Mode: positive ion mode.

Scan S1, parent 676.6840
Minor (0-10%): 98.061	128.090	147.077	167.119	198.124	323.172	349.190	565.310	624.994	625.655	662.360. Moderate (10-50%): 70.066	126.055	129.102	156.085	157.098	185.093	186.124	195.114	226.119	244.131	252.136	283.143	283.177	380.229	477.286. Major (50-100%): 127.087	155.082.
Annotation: Low-mass fragments fit 167.119 C9H15N2O+, 70.066 C4H8N+. Often a marker: 70.066 (proline immonium); isomers are possible. No confident formula. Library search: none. Observed at 157 s.

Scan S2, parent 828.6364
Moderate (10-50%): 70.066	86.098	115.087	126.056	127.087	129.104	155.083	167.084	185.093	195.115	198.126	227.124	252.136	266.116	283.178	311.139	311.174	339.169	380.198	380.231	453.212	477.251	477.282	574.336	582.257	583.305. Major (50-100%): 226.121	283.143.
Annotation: Low-mass fragments fit 127.087 C6H11N2O+, 126.056 C6H8NO2+, 115.087 C5H11N2O+, 86.098 C5H12N+, 70.066 C4H8N+. Often a marker: 86.098 (leucine or isoleucine immonium), 70.066 (proline immonium); isomers are possible. No confident formula. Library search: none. Observed at 200 s.

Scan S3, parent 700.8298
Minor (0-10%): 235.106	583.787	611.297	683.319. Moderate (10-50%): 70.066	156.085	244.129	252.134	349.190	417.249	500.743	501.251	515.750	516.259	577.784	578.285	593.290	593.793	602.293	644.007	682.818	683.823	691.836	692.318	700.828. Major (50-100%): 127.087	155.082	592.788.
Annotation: Precursor loses H2O to 682.818. Low-mass fragments fit 70.066 C4H8N+. No confident formula. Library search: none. Observed at 83 s.

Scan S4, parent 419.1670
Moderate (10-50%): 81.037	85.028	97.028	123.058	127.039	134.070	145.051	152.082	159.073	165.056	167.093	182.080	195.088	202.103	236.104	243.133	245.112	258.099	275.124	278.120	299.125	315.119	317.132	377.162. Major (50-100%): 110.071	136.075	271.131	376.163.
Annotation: Precursor loses HNCO to 376.163, C6H8O6 to 243.133. Low-mass fragments fit 85.028 C4H5O2+. No confident formula. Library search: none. Observed at 53 s.

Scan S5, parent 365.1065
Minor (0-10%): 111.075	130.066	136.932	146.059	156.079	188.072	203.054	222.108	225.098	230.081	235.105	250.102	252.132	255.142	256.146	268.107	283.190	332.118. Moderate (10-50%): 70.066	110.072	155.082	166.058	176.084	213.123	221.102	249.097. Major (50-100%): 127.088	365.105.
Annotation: Low-mass fragments fit 130.066 C9H8N+, 127.088 C6H11N2O+, 70.066 C4H8N+. Often a marker: 70.066 (proline immonium); isomers are possible. No confident formula. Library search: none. Observed at 98 s.

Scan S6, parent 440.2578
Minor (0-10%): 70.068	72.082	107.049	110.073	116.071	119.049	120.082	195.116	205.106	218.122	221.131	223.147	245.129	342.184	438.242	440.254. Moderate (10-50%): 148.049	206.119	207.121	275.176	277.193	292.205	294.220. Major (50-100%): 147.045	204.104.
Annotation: Ranked ion formulas (unconfirmed): C22H38N3O4S+ (score 0.57, explains 97%). Top candidate: [M+H]+ of C22H37N3O4S. Under C22H38N3O4S+: peaks explained: 275.176 C16H23N2O2+, 218.122 C10H20NO2S+, 206.119 C12H16NO2+, 204.104 C12H14NO2+, 147.045 C9H7O2+, 119.049 C8H7O+, 116.071 C5H10NO2+. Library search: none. Observed at 206 s.

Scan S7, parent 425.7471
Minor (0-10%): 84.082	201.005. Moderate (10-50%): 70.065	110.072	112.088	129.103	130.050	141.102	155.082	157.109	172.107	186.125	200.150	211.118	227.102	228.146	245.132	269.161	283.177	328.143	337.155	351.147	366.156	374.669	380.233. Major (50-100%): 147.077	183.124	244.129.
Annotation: Low-mass fragments fit 130.050 C5H8NO3+, 129.103 C6H13N2O+, 70.065 C4H8N+. Often a marker: 70.065 (proline immonium); isomers are possible. No confident formula. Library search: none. Observed at 45 s.

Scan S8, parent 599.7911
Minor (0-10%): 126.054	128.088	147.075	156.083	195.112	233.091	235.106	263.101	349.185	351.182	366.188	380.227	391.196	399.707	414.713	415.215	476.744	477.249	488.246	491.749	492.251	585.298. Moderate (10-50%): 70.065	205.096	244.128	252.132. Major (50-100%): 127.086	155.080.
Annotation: Low-mass fragments fit 147.075 C5H11N2O3+, 70.065 C4H8N+. No confident formula. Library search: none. Observed at 143 s.

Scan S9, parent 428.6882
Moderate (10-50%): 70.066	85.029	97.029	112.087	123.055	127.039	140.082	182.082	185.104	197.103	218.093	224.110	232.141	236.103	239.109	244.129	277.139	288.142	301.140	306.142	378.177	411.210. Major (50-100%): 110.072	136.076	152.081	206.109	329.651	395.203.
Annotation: Low-mass fragments fit 97.029 C5H5O2+, 85.029 C4H5O2+, 70.066 C4H8N+. Often a marker: 70.066 (proline immonium); isomers are possible. No confident formula. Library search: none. Observed at 58 s.

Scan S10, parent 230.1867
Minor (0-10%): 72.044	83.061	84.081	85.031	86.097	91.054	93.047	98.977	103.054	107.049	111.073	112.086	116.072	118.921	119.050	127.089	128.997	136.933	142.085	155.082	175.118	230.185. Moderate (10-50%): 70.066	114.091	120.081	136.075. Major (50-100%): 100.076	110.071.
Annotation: Ion C11H24N3O2+, likely [M+H]+ of C11H23N3O2; structure open. Confidence 0.79. Observed at 26 s.
Peaks:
70.066 C4H8N+ (loss of C7H16N2O2)
83.061 C4H7N2+ (loss of C7H17NO2)
84.081 C5H10N+ (loss of C6H14N2O2)
86.097 C5H12N+ (loss of C6H12N2O2)
91.054 C7H7+ (loss of C4H17N3O2)
100.076 C5H10NO+ (loss of C6H14N2O)
103.054 C8H7+ (loss of C3H17N3O2)
107.049 C7H7O+ (loss of C4H17N3O)
110.071 C5H8N3+ (loss of C6H16O2)
114.091 C6H12NO+ (loss of C5H12N2O)
116.072 C5H10NO2+ (loss of C6H14N2)
120.081 C8H10N+ (loss of C3H14N2O2)
230.185 C11H24N3O2+ (precursor)

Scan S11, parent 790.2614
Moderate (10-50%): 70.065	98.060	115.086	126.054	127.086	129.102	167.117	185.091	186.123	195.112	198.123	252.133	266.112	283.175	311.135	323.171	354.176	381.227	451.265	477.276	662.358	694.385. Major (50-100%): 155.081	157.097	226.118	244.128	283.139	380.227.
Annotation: Low-mass fragments fit 115.086 C5H11N2O+, 70.065 C4H8N+. Often a marker: 70.065 (proline immonium); isomers are possible. No confident formula. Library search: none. Observed at 176 s.

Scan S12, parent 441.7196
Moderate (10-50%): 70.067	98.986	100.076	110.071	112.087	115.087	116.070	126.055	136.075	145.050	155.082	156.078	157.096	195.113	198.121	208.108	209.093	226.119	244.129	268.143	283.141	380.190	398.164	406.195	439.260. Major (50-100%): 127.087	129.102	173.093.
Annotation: Low-mass fragments fit 116.070 C5H10NO2+, 115.087 C5H11N2O+. No confident formula. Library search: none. Observed at 51 s.

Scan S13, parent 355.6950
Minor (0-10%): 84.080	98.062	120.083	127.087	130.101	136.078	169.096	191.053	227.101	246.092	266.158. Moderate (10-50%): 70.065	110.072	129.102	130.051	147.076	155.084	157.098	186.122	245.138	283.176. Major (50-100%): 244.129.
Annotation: Low-mass fragments fit 147.076 C5H11N2O3+, 130.051 C5H8NO3+, 84.080 C5H10N+, 70.065 C4H8N+. Often a marker: 70.065 (proline immonium); isomers are possible. No confident formula. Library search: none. Observed at 109 s.

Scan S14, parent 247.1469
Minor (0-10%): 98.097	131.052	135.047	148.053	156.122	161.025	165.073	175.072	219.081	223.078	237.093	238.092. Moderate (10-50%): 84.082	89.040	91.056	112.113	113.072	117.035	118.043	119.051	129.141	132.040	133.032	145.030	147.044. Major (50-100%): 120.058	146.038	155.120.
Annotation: Low-mass fragments fit 112.113 C7H14N+, 91.056 C7H7+, 89.040 C7H5+. Often a marker: 91.056 (benzyl or tropylium); isomers are possible. No confident formula. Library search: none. Observed at 196 s.

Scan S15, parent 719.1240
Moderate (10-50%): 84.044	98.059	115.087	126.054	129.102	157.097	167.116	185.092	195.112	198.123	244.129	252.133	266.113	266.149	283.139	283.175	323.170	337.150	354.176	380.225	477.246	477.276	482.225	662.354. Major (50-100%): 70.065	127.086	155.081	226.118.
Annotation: Low-mass fragments fit 115.087 C5H11N2O+, 84.044 C4H6NO+, 70.065 C4H8N+. Often a marker: 70.065 (proline immonium); isomers are possible. No confident formula. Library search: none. Observed at 177 s.

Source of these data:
Sample origin: Homo sapiens
MS platform: maXis
Material: saliva
Time: time point 7
Extract: methanol
Treatment: before tooth brushing
Data set: SEED - Saliva Metabolomics
Tags: SEED, Saliva
Accession: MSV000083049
